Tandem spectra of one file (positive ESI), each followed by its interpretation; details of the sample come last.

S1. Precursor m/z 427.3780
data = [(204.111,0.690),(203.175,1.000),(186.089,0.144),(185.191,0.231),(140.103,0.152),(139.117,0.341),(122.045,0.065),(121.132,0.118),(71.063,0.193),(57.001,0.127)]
Composition C26H51O4+; not identified further. A better scan would help confirm this. Some main peaks are unassigned, so the spectrum may be mixed. RT 30.6 min.

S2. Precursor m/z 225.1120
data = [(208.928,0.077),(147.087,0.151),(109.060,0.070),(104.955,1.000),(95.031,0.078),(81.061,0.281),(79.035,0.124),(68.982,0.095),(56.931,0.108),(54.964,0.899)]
Composition C12H17O4+; not identified further. A better scan would help confirm this. RT 30.6 min.

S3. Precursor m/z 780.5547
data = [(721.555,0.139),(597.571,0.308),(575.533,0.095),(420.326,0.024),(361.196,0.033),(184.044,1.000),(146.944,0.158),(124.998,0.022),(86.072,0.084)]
Ion formula probably C44H79NO8P+. RT 30.6 min.

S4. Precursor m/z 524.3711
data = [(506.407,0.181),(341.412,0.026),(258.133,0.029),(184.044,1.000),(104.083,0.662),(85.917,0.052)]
Composition C26H55NO7P+; not identified further. RT 30.6 min.

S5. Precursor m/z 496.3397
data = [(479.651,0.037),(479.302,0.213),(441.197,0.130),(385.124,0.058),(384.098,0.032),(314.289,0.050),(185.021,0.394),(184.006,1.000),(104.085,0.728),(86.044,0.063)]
Ion formula probably C24H51NO7P+. RT 30.6 min.

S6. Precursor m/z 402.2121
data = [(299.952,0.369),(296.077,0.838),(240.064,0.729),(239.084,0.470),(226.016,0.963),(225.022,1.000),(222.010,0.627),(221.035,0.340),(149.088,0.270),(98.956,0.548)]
Likely siloxane background ion. A better scan would help confirm this. Estimated probability 0.93. RT 30.6 min.

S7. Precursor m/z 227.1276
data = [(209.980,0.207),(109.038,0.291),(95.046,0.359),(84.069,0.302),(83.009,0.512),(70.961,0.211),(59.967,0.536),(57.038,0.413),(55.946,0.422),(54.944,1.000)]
Composition C12H19O4+; not identified further. A better scan would help confirm this. Some main peaks are unassigned, so the spectrum may be mixed. RT 30.6 min.

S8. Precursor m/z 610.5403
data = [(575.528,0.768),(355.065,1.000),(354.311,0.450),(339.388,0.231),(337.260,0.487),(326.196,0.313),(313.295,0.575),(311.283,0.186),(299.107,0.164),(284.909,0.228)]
Ion formula probably C37H72NO5+. RT 30.6 min.

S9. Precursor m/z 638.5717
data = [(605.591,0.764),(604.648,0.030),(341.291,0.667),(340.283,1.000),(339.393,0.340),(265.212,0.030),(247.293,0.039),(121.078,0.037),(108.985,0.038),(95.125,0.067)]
Ion formula probably C39H76NO5+. Estimated probability 0.70. RT 30.6 min.
Fragment ions: m/z 340.283 C20H38NO3+

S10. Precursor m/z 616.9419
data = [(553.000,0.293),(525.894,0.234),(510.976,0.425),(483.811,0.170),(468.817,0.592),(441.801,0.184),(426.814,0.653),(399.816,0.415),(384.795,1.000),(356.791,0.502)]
Likely inorganic or metal-containing ion. Estimated probability 0.65. RT 30.6 min.

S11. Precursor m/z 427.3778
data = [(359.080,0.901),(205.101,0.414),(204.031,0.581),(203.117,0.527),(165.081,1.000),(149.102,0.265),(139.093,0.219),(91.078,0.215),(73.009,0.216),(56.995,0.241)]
Composition C26H51O4+; not identified further. A better scan would help confirm this. Some main peaks are unassigned, so the spectrum may be mixed. RT 30.6 min.

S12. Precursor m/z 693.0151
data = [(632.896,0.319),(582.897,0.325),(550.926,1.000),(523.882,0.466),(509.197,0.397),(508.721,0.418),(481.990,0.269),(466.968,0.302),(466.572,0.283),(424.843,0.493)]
Likely inorganic or metal-containing ion. Estimated probability 0.65. RT 30.6 min.

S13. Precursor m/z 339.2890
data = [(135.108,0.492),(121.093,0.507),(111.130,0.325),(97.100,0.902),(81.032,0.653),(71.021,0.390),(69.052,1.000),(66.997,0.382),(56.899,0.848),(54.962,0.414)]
Composition C21H39O3+; not identified further. A better scan would help confirm this. Some main peaks are unassigned, so the spectrum may be mixed. RT 30.6 min.

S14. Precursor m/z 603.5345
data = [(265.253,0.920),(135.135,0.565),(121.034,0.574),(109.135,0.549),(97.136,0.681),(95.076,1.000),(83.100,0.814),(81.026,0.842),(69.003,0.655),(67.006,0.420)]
Ion formula probably C39H71O4+. RT 30.6 min.

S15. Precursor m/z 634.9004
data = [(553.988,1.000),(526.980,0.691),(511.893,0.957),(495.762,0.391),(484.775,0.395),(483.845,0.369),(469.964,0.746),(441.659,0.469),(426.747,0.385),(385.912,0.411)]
Likely inorganic or metal-containing ion. Estimated probability 0.65. RT 30.6 min.

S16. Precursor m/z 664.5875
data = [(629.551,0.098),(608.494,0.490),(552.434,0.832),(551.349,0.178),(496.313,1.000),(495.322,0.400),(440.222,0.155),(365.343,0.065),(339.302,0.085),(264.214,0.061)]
Ion formula probably C41H78NO5+. Some main peaks are unassigned, so the spectrum may be mixed. RT 30.6 min.

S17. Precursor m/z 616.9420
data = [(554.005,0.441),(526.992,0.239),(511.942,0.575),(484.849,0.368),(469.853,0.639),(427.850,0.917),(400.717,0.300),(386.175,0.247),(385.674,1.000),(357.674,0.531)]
Likely inorganic or metal-containing ion. Estimated probability 0.65. RT 30.6 min.

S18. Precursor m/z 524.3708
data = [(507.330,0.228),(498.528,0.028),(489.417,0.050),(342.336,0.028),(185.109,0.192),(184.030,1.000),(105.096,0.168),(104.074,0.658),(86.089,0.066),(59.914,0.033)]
Ion formula probably C26H55NO7P+. RT 30.6 min.

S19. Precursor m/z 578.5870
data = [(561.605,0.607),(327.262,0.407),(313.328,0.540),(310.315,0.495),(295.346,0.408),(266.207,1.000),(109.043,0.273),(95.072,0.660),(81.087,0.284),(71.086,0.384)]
Ion formula probably C38H76NO2+. Some main peaks are unassigned, so the spectrum may be mixed. RT 30.6 min.

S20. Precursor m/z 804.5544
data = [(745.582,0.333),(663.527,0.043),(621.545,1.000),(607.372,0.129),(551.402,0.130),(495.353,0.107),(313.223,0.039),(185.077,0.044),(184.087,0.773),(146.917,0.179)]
Ion formula probably C46H79NO8P+. Likely class: Glycerophospholipids. A better scan would help confirm this. Estimated probability 0.88. RT 30.6 min.
Fragment ions: m/z 184.087 C13H12O+•; m/z 607.372 C34H56O7P+; m/z 621.545 C39H73O5+

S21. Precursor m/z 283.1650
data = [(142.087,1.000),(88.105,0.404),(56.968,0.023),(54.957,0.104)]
Ion formula probably C14H23N2O4+. A better scan would help confirm this. RT 30.6 min.

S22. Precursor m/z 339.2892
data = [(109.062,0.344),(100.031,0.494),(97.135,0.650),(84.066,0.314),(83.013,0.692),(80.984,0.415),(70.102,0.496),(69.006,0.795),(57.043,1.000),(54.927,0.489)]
Composition C21H39O3+; not identified further. A better scan would help confirm this. Some main peaks are unassigned, so the spectrum may be mixed. RT 30.6 min.

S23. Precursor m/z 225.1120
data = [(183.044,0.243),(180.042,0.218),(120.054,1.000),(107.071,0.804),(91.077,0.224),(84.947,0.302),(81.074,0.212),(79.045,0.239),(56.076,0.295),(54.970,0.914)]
Composition C12H17O4+; not identified further. A better scan would help confirm this. Some main peaks are unassigned, so the spectrum may be mixed. RT 30.6 min.

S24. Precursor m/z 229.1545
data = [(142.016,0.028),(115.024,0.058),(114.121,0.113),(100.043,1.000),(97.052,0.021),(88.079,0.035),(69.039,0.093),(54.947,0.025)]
Ion formula probably C11H21N2O3+. A better scan would help confirm this. Some main peaks are unassigned, so the spectrum may be mixed. RT 30.6 min.

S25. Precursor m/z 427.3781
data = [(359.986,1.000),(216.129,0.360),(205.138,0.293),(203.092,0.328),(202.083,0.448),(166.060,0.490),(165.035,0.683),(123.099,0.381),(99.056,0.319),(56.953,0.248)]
Composition C26H51O4+; not identified further. A better scan would help confirm this. Some main peaks are unassigned, so the spectrum may be mixed. RT 30.6 min.

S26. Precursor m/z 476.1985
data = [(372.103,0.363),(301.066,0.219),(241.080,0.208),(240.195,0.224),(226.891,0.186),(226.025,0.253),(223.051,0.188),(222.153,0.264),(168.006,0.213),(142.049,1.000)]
Unknown. RT 30.6 min.

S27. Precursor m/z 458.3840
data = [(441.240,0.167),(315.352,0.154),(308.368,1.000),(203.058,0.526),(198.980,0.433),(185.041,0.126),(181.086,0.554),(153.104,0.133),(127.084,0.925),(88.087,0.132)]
No confident match or formula. RT 30.6 min.

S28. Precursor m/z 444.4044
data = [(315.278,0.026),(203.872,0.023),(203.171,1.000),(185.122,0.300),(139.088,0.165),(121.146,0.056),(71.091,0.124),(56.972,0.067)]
Composition C26H54NO4+; not identified further. A better scan would help confirm this. Some main peaks are unassigned, so the spectrum may be mixed. RT 30.6 min.

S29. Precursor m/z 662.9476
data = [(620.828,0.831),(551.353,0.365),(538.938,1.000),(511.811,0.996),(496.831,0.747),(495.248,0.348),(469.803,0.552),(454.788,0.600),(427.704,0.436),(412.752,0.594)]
Likely inorganic or metal-containing ion. Estimated probability 0.65. RT 30.6 min.

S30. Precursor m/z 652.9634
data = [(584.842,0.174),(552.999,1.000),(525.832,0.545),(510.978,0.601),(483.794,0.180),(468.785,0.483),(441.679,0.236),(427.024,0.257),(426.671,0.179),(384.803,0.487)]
Likely inorganic or metal-containing ion. Estimated probability 0.65. RT 30.6 min.

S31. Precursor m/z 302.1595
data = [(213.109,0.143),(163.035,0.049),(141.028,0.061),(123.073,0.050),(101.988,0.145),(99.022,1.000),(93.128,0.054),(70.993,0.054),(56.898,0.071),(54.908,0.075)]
Ion formula probably C14H24NO6+. A better scan would help confirm this. Estimated probability 0.76. RT 30.7 min.

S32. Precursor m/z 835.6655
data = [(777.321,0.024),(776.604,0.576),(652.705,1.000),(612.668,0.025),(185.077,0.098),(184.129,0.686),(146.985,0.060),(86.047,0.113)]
Composition C47H93N2NaO6P+; not identified further. A better scan would help confirm this. RT 30.7 min.

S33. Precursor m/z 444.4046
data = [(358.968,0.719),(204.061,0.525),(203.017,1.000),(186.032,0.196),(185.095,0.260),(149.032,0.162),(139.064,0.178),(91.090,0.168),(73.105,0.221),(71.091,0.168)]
Composition C26H54NO4+; not identified further. A better scan would help confirm this. Some main peaks are unassigned, so the spectrum may be mixed. RT 30.7 min.

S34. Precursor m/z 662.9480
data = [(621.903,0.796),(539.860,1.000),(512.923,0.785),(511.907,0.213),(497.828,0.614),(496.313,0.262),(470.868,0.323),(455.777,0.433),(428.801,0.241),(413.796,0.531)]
Likely inorganic or metal-containing ion. Estimated probability 0.65. RT 30.7 min.

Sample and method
Species: Homo sapiens
Instrument: Orbitrap Eclipse
Sample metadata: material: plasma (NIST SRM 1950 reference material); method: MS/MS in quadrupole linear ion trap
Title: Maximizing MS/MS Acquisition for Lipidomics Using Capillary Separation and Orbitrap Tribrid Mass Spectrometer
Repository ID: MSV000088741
